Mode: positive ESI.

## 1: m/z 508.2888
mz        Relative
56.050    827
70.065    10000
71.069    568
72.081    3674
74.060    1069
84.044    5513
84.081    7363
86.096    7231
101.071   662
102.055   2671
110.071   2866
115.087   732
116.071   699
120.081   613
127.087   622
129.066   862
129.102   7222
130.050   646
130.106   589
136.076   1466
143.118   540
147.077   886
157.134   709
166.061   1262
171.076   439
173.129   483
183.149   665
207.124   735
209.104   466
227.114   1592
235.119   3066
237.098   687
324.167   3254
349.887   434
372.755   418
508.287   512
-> Ion C23H38N7O6+, likely [M+H]+ of C23H37N7O6; structure open. A better scan would help confirm this. Retention time: 117 s.
Peak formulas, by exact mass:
  56.050 C3H6N+
  70.065 C4H8N+
  72.081 C4H10N+
  74.060 C3H8NO+
  84.044 C4H6NO+
  84.081 C5H10N+
  86.096 C5H12N+
  101.071 C4H9N2O+
  102.055 C4H8NO2+
  110.071 C5H8N3+
  115.087 C5H11N2O+
  116.071 C5H10NO2+
  120.081 C8H10N+
  127.087 C6H11N2O+
  129.066 C5H9N2O2+
  130.050 C5H8NO3+
  136.076 C8H10NO+
  143.118 C7H15N2O+
  147.077 C5H11N2O3+
  157.134 C8H17N2O+
  166.061 C7H8N3O2+
  171.076 C7H11N2O3+
  173.129 C8H17N2O2+
  183.149 C10H19N2O+
  207.124 C10H15N4O+
  209.104 C9H13N4O2+
  227.114 C9H15N4O3+
  237.098 C10H13N4O3+
  324.167 C14H22N5O4+
  508.287 precursor
Structure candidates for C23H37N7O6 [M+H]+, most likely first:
  0.20 CC(C)CC(NC(=O)C(C)N)C(=O)N1CCCC1C(=O)NC(Cc1c[nH]cn1)C(=O)NC(C)C(=O)O
  0.06 CCC(C)C(NC(=O)C(C)N)C(=O)N1CCCC1C(=O)NC(Cc1cnc[nH]1)C(=O)NC(C)C(=O)O (in silico)
  0.74 something else

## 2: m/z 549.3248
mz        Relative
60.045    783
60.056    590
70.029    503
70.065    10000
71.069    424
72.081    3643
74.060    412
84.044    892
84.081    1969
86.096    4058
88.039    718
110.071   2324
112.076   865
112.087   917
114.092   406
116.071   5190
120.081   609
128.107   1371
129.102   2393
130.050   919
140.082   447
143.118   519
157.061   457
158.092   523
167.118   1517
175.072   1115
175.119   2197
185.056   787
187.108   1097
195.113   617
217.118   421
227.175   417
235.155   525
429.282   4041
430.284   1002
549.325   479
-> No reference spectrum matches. Candidate ion formulas, none certain: C23H45N6O9+ 0.46. Low-mass fragments fit 167.118 C9H15N2O+, 158.092 C6H12N3O2+, 143.118 C7H15N2O+, 130.050 C5H8NO3+, 128.107 C7H14NO+, 120.081 C8H10N+, 116.071 C5H10NO2+, 112.087 C5H10N3+, 112.076 C6H10NO+, 110.071 C5H8N3+, 88.039 C3H6NO2+, 86.096 C5H12N+, 84.081 C5H10N+, 84.044 C4H6NO+, 72.081 C4H10N+, 70.065 C4H8N+, 70.029 C3H4NO+, 60.045 C2H6NO+. Often a marker: 110.071 (histidine immonium), 86.096 (leucine or isoleucine immonium), 84.081 (lysine or pipecolate immonium); isomers are possible. Retention time: 129 s.

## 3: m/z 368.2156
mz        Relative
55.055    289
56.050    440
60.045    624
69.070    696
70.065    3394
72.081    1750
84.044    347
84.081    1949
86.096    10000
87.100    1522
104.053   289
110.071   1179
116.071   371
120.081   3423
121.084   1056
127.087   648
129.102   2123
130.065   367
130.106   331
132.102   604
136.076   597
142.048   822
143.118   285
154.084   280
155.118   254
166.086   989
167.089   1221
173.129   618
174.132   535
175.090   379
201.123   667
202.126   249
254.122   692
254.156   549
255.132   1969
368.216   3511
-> Ion C16H31N3NaO5+, likely [M+Na]+ of C16H31N3O5; structure open. Retention time: 159 s.
Peak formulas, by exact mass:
  56.050 C3H6N+
  60.045 C2H6NO+
  69.070 C5H9+
  70.065 C4H8N+
  72.081 C4H10N+
  84.081 C5H10N+
  86.096 C5H12N+
  110.071 C5H8N3+
  120.081 C8H10N+
  127.087 C6H11N2O+
  132.102 C6H14NO2+
  136.076 C8H10NO+
  142.048 C4H9NNaO3+
  166.086 C9H12NO2+
  173.129 C8H17N2O2+
  201.123 C9H17N2O3+
  255.132 C10H20N2NaO4+
  368.216 precursor

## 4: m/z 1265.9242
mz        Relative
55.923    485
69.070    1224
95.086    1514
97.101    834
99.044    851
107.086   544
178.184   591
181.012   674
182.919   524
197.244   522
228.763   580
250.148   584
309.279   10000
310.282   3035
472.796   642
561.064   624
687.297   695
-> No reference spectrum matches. No formula scored well. Low-mass fragments fit 107.086 C8H11+, 99.044 C5H7O2+, 97.101 C7H13+, 95.086 C7H11+, 69.070 C5H9+. Retention time: 465 s.

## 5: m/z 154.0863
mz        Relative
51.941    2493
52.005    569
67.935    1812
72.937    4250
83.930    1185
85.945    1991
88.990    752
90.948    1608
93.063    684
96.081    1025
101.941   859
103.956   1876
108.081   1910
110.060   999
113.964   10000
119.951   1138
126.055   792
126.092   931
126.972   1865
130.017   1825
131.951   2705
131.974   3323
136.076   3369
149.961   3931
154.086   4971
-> Ion formula probably C8H12NO2+. This spectrum alone may not be enough to confirm it. Some main peaks are unassigned, so the spectrum may be mixed. Retention time: 566 s.

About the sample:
Organism or sample type: Enterococcus faecium
MS platform: Q Exactive
Preparation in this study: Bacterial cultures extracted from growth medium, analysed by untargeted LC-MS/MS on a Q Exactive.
Treatment: no bile acids (control)
Strain: G000174395 | Enterococcus faecium TX1330
Time: 0 h
Material: bacterial culture
Dataset: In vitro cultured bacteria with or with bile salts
